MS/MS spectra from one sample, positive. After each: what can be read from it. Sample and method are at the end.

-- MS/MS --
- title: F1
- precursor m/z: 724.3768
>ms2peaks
110.0990; 12
137.0938; 17
156.1048; 18
161.1278; 11
174.1219; 13
179.1432; 13 C12H19O+
191.1482; 12
195.1175; 13 C15H15+
223.1320; 40 C13H19O3+
229.1431; 35 C12H21O4+
259.1742; 12
269.2047; 11
291.1950; 90 C18H27O3+
347.0587; 12 C13H15O11+
349.2410; 25
355.0170; 12
365.1113; 16
365.2341; 100
366.2334; 21
368.2464; 17
402.6961; 14
421.1272; 12
444.3248; 13
457.1985; 22
469.2049; 11
551.3187; 19 C30H47O9+
567.2749; 27
641.2123; 14
ID: Best ion formula, uncertain: C33H58NO16+. Another ion of the same compound would help confirm this. RT = 277 s

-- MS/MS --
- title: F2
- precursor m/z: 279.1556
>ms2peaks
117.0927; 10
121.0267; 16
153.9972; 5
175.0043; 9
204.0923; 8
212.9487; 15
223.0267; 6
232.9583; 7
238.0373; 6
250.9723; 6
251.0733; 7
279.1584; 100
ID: Best ion formula, uncertain: C14H24NaO4+. Another ion of the same compound would help confirm this. RT = 282 s

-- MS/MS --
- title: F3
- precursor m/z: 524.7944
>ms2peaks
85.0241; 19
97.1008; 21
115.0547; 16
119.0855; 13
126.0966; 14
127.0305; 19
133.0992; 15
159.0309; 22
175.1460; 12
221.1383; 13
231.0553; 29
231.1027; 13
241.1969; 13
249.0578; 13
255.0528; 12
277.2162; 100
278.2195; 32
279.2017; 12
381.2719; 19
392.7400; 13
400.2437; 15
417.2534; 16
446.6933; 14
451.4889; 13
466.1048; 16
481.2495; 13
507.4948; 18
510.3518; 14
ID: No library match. Formula: undetermined. By mass alone: 119.0855 C9H11+, 115.0547 C9H7+, 97.1008 C7H13+. RT = 283 s

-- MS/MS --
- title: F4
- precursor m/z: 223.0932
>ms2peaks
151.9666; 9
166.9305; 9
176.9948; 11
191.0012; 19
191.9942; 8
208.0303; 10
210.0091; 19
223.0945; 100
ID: Likely siloxane background ion. A better scan would help confirm this. RT = 284 s

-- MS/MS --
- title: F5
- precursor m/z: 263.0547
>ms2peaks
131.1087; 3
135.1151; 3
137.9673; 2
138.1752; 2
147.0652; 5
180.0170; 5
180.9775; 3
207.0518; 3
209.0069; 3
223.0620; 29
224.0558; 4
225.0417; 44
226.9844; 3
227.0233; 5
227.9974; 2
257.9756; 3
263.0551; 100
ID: Likely siloxane background ion. RT = 285 s

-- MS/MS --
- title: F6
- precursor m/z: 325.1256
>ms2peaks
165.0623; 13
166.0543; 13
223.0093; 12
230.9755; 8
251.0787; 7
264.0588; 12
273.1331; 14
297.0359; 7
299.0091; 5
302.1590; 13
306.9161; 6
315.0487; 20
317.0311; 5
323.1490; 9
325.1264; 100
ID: Composition C14H22NaO7+; not identified further. Another ion of the same compound would help confirm this. RT = 287 s

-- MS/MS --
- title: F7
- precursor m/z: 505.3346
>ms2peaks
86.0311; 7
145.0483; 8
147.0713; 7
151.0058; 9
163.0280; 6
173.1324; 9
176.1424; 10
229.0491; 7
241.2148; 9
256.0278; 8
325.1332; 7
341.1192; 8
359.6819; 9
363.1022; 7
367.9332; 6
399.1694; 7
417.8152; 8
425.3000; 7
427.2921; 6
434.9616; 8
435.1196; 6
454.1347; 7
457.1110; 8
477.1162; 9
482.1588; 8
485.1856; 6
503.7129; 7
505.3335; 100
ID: Best ion formula, uncertain: C24H50NaO9+. Another ion of the same compound would help confirm this. RT = 289 s

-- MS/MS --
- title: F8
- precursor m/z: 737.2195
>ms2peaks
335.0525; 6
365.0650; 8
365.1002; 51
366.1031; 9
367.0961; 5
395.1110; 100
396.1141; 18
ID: Best ion formula, uncertain: C32H42NaO18+. A better scan would help confirm this. RT = 294 s

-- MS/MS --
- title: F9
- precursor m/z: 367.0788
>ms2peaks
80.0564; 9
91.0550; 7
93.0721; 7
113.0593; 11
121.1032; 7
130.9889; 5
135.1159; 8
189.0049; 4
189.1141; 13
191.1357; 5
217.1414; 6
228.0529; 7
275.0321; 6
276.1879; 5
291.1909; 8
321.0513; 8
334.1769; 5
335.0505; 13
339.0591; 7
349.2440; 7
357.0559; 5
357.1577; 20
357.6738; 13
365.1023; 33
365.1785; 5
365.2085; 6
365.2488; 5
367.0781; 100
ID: Best ion formula, uncertain: C18H16NaO7+. A better scan would help confirm this. RT = 294 s

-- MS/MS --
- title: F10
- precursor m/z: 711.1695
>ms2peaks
119.0820; 6
177.1255; 9
183.1036; 6
211.1414; 10
220.1237; 7
229.1472; 6
237.0233; 6 C7H9O9+
256.1417; 6
337.0994; 7
350.0726; 7
351.2484; 18
352.2460; 11
365.0963; 100
366.0995; 36
367.0812; 52
368.0859; 10
371.1790; 9
375.0342; 6
395.1024; 17
395.1459; 6
408.2729; 6
477.3185; 6
495.2978; 7
527.1812; 6
540.1104; 6
594.1431; 8
625.3693; 7
708.4879; 14
ID: Best ion formula, uncertain: C36H32NaO14+. A better scan would help confirm this. RT = 295 s

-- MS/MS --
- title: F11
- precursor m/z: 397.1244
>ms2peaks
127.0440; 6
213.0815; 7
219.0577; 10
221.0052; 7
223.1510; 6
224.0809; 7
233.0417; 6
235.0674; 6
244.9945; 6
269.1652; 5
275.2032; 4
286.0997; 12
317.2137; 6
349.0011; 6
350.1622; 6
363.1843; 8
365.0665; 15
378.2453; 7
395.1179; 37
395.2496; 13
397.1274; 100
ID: Best ion formula, uncertain: C20H22NaO7+. A better scan would help confirm this. RT = 296 s

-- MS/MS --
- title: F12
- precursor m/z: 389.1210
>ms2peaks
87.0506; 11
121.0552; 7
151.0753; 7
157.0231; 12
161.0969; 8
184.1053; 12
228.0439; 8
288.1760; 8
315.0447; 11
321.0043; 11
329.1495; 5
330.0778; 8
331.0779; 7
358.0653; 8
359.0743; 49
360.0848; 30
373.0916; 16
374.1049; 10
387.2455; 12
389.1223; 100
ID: Best ion formula, uncertain: C20H21O8+. A better scan would help confirm this. RT = 296 s

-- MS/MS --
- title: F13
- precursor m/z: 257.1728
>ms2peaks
79.0526; 14 C6H7+
81.0346; 7 C5H5O+
81.0546; 8
83.0837; 15 C6H11+
85.0188; 8
93.0684; 6 C7H9+
105.0693; 8 C8H9+
107.0828; 8
119.0882; 11
121.0679; 6
121.0909; 7
123.0752; 6
139.1112; 7 C9H15O+
147.1163; 12 C11H15+
148.1057; 8
165.1280; 15 C11H17O+ (C3H8O3 lost)
175.1103; 16 C12H15O+ (C2H10O3 lost)
192.0151; 11
193.1036; 7
193.1265; 25
193.9462; 9
205.1515; 7
211.1324; 100 C12H19O3+ (C2H6O lost)
212.1341; 9
225.0377; 17
239.1575; 26
240.1556; 8
255.0975; 10
ID: Best ion formula, uncertain: C14H25O4+. RT = 299 s

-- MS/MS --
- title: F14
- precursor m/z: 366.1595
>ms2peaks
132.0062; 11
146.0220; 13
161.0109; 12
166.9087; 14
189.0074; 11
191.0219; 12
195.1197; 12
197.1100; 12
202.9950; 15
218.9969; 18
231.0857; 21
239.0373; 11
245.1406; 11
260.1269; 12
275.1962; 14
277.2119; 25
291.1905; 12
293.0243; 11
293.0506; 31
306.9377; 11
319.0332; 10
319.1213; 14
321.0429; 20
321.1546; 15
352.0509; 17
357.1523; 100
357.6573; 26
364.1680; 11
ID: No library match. Formula: undetermined. RT = 301 s

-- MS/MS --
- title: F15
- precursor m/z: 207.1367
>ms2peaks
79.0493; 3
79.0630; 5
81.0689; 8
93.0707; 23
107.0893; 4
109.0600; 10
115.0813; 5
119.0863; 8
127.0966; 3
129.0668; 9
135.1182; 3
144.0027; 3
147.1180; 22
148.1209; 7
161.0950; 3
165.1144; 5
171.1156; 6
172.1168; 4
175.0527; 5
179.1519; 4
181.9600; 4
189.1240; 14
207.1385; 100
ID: Best ion formula, uncertain: C13H19O2+. RT = 304 s

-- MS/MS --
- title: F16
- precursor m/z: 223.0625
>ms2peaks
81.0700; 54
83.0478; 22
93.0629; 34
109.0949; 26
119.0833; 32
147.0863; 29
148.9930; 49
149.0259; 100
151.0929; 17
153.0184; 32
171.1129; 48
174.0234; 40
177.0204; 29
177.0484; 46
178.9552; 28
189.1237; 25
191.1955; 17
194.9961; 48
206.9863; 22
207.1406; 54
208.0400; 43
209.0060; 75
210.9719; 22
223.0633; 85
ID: Likely calcium adduct ion: CaC10H15O3+. A better scan would help confirm this. RT = 305 s

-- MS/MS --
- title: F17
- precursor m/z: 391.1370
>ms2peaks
119.0865; 7 C9H11+
122.0595; 9
151.0745; 17 C9H11O2+
198.8957; 14
202.1033; 6
209.0335; 6
211.1340; 8 C12H19O3+
245.0667; 8 C10H13O7+
253.0675; 100 C12H13O6+
253.1058; 5 C13H17O5+
253.9958; 7
254.0741; 16
264.9962; 7
265.0825; 8 C17H13O3+
286.9472; 6
317.0492; 6
326.0442; 5
329.1639; 9
331.0650; 7
335.2231; 7
339.1545; 7
359.0714; 9
361.0601; 6
361.9123; 9
373.0998; 6
379.7039; 9
389.1385; 7
391.1392; 37 precursor
ID: Best ion formula, uncertain: C20H23O8+. A better scan would help confirm this. RT = 305 s

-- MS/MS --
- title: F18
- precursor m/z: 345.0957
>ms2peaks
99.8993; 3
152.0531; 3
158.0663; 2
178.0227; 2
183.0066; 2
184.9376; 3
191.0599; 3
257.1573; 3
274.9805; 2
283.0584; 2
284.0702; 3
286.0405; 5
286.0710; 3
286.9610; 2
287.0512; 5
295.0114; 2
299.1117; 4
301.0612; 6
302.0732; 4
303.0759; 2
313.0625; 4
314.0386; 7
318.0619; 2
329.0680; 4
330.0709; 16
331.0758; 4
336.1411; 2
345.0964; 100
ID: Best ion formula, uncertain: C18H17O7+. RT = 306 s

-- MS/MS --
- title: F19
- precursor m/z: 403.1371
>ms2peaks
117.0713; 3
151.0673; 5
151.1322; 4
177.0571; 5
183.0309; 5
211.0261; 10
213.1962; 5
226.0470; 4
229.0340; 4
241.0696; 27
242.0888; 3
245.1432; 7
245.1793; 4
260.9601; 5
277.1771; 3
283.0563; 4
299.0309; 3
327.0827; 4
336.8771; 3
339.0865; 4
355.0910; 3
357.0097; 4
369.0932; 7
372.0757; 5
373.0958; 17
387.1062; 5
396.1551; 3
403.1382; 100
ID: Composition C21H23O8+; not identified further. A better scan would help confirm this. RT = 308 s

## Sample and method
Organism: Citrus sinensis
MS platform: maXis 4G
Extract: ethanol (100%)
Material: leaf
Dataset: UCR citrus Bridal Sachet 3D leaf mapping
Keywords: citrus, orange, HLB, greening, leaf
